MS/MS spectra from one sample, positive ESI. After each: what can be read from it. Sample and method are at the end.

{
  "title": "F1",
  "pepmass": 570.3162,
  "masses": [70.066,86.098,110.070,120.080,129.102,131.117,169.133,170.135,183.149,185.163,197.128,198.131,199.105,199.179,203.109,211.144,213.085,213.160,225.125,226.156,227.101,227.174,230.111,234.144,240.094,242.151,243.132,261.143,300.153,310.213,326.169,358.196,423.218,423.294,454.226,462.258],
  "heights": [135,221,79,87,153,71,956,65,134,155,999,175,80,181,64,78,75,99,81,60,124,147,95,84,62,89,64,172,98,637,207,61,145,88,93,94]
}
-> Small ions: 120.080 C8H10N+, 70.066 C4H8N+. It comes off at 3.7 min.

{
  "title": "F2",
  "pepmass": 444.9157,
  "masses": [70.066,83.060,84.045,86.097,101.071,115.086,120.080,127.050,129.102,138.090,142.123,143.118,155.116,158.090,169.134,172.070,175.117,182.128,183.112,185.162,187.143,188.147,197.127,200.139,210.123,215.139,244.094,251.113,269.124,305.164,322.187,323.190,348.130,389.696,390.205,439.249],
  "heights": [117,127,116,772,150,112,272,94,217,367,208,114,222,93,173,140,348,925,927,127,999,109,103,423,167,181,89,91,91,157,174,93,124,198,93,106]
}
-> Small ions: 169.134 C9H17N2O+, 143.118 C7H15N2O+, 115.086 C5H11N2O+, 101.071 C4H9N2O+, 86.097 C5H12N+, 83.060 C4H7N2+. Often a marker: 86.097 (leucine or isoleucine immonium); isomers are possible. It comes off at 3.6 min.

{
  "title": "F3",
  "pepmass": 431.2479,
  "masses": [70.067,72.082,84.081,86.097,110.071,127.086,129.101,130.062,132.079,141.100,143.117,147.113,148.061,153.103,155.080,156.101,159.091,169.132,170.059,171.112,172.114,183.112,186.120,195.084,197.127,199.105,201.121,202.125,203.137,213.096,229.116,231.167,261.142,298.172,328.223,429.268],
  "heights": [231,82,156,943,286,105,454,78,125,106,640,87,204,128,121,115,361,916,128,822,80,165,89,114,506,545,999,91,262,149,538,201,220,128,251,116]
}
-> Small ions: 153.103 C8H13N2O+, 110.071 C5H8N3+, 86.097 C5H12N+, 84.081 C5H10N+. Often a marker: 110.071 (histidine immonium), 86.097 (leucine or isoleucine immonium), 84.081 (lysine or pipecolate immonium); isomers are possible. It comes off at 3.4 min.

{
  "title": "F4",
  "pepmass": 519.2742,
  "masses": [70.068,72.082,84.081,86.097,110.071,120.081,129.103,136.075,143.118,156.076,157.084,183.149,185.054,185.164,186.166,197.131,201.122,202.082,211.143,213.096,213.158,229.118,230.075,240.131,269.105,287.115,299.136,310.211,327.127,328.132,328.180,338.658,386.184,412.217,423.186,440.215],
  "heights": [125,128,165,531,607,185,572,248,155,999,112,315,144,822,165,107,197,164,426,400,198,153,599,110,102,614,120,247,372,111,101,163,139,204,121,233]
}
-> Small ions: 156.076 C6H10N3O2+, 120.081 C8H10N+, 86.097 C5H12N+, 84.081 C5H10N+. Often a marker: 120.081 (phenylalanine immonium), 86.097 (leucine or isoleucine immonium), 84.081 (lysine or pipecolate immonium); isomers are possible. It comes off at 3.9 min.

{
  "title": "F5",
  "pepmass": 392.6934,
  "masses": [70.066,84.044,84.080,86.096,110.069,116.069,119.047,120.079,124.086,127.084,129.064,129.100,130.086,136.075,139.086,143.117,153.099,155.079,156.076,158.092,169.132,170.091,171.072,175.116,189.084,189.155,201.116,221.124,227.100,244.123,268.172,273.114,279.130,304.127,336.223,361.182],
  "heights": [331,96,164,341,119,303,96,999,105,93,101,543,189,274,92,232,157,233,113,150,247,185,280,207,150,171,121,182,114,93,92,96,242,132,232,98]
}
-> Small ions: 158.092 C6H12N3O2+, 156.076 C6H10N3O2+, 86.096 C5H12N+, 84.044 C4H6NO+, 70.066 C4H8N+. Often a marker: 86.096 (leucine or isoleucine immonium), 70.066 (proline immonium); isomers are possible. It comes off at 3.1 min.

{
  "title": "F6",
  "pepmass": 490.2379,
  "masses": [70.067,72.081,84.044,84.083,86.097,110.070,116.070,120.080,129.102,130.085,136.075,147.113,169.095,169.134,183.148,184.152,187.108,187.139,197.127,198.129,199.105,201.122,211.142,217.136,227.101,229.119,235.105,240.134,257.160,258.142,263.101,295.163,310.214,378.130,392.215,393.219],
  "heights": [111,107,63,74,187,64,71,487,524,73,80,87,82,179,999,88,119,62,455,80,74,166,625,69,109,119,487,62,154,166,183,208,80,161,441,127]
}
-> Small ions: 147.113 C6H15N2O2+, 120.080 C8H10N+, 116.070 C5H10NO2+, 86.097 C5H12N+, 84.044 C4H6NO+, 72.081 C4H10N+. Often a marker: 120.080 (phenylalanine immonium), 86.097 (leucine or isoleucine immonium); isomers are possible. It comes off at 3.5 min.

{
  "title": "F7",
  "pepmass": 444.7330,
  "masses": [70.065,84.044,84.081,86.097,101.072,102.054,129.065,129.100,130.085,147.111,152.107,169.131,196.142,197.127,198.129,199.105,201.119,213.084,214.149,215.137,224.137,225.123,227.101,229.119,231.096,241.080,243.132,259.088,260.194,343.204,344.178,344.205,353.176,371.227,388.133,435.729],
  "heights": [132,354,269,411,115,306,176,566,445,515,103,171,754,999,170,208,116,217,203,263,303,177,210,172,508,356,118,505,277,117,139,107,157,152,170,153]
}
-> Small ions: 152.107 C9H14NO+, 102.054 C4H8NO2+, 101.072 C4H9N2O+, 86.097 C5H12N+, 84.081 C5H10N+, 84.044 C4H6NO+, 70.065 C4H8N+. Often a marker: 86.097 (leucine or isoleucine immonium), 84.081 (lysine or pipecolate immonium), 84.044 (glutamate or glutamine fragment); isomers are possible. It comes off at 3.0 min.

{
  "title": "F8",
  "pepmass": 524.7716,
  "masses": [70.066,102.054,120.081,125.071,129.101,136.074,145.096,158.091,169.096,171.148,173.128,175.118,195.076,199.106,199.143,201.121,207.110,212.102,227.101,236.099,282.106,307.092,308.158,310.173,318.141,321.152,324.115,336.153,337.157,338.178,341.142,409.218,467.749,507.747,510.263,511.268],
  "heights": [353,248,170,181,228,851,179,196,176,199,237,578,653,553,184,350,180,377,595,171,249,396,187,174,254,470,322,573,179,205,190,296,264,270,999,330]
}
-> Precursor loses NH3 to 507.747. Small ions: 145.096 C6H13N2O2+, 125.071 C6H9N2O+, 120.081 C8H10N+, 102.054 C4H8NO2+. Often a marker: 120.081 (phenylalanine immonium); isomers are possible. It comes off at 3.3 min.

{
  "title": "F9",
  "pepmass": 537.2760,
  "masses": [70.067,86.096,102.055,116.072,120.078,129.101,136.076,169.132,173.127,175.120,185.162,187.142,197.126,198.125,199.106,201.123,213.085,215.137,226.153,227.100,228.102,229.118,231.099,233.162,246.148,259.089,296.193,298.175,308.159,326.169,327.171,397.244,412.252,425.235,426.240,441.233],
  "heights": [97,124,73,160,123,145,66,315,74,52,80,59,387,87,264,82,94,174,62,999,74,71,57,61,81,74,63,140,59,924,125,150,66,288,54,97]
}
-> Small ions: 136.076 C8H10NO+, 102.055 C4H8NO2+, 86.096 C5H12N+. It comes off at 3.4 min.

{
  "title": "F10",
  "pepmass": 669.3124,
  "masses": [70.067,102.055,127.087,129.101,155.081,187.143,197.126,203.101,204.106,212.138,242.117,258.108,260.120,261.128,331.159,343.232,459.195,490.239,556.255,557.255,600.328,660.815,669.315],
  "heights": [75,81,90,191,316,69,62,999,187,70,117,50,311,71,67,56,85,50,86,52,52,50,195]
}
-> Small ions: 127.087 C6H11N2O+, 102.055 C4H8NO2+. It comes off at 2.9 min.

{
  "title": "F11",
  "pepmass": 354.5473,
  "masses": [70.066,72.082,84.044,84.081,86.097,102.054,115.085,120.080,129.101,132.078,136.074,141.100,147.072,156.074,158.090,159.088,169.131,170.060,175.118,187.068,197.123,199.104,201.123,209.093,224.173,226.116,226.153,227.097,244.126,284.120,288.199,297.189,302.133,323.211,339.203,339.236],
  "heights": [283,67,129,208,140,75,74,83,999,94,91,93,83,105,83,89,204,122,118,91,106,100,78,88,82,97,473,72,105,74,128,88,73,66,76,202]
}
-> Small ions: 120.080 C8H10N+, 102.054 C4H8NO2+, 86.097 C5H12N+, 84.081 C5H10N+, 84.044 C4H6NO+, 70.066 C4H8N+. Often a marker: 84.081 (lysine or pipecolate immonium), 70.066 (proline immonium); isomers are possible. It comes off at 3.0 min.

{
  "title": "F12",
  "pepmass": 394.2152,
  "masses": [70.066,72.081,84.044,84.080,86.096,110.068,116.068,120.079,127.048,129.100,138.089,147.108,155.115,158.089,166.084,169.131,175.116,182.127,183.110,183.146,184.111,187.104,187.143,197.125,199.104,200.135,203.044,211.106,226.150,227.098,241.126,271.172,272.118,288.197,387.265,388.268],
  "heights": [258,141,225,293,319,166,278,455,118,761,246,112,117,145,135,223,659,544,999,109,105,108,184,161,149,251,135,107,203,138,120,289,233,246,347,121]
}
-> Small ions: 86.096 C5H12N+, 84.044 C4H6NO+, 72.081 C4H10N+, 70.066 C4H8N+. Often a marker: 86.096 (leucine or isoleucine immonium), 84.044 (glutamate or glutamine fragment), 70.066 (proline immonium); isomers are possible. It comes off at 3.2 min.

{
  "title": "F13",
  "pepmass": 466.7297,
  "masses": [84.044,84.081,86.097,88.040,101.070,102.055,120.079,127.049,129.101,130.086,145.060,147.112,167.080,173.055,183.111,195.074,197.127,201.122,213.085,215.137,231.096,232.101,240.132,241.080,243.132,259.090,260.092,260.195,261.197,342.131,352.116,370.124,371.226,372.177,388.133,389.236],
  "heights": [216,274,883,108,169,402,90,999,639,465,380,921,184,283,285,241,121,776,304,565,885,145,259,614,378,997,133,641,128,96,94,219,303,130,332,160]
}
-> Small ions: 173.055 C6H9N2O4+, 145.060 C5H9N2O3+, 102.055 C4H8NO2+, 101.070 C4H9N2O+, 88.040 C3H6NO2+, 86.097 C5H12N+, 84.081 C5H10N+, 84.044 C4H6NO+. Often a marker: 86.097 (leucine or isoleucine immonium), 84.081 (lysine or pipecolate immonium), 84.044 (glutamate or glutamine fragment); isomers are possible. It comes off at 3.4 min.

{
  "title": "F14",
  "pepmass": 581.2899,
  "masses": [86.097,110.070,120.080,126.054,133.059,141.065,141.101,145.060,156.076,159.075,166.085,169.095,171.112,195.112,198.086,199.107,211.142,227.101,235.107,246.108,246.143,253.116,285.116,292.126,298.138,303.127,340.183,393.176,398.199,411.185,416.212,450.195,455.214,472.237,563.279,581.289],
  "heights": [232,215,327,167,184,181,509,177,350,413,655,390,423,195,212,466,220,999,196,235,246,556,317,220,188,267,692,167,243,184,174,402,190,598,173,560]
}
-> Precursor loses H2O to 563.279. Small ions: 156.076 C6H10N3O2+, 145.060 C5H9N2O3+, 141.065 C6H9N2O2+, 120.080 C8H10N+. Often a marker: 120.080 (phenylalanine immonium); isomers are possible. It comes off at 3.5 min.

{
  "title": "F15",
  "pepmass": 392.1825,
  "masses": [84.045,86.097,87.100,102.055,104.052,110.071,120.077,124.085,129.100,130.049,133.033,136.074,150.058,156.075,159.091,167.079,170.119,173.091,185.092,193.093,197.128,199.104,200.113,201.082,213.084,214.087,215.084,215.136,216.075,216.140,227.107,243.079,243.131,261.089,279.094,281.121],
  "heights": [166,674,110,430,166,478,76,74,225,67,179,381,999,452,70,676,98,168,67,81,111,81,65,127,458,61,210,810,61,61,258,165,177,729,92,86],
  "assignment": ["C4H6NO+","C5H12N+","","C4H8NO2+","C4H10NS+","C5H8N3+","C3H10N3O2+","","","C5H8NO3+","C5H9O2S+","","C5H12NO2S+","","","","","","C8H13N2O3+","","C10H17N2O2+ (loss of C6H13NO4S)","","","","","","C9H15N2O2S+ (loss of C7H15NO4)","","","","","C10H15N2O3S+ (loss of C6H15NO3)","","C10H17N2O4S+ (loss of C6H13NO2)","","C15H21O3S+ (loss of CH9N3O3)"]
}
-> Tentatively Ile-Met-Glu, CCC(C)C(N)C(=O)NC(CCSC)C(=O)NC(CCC(=O)O)C(=O)O or a related isomer (C16H29N3O6S, [M+H]+). Likely class: Polypeptides. Confidence 0.51. It comes off at 2.9 min.

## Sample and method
Source given for the study: food metagenome
Instrument: maXis
Extract: ethanol-water (19:1)
Method: C18 RP-UHPLC, positive ESI, maXis Impact
Strain: conventional ground beef
Material: ground meat
Project: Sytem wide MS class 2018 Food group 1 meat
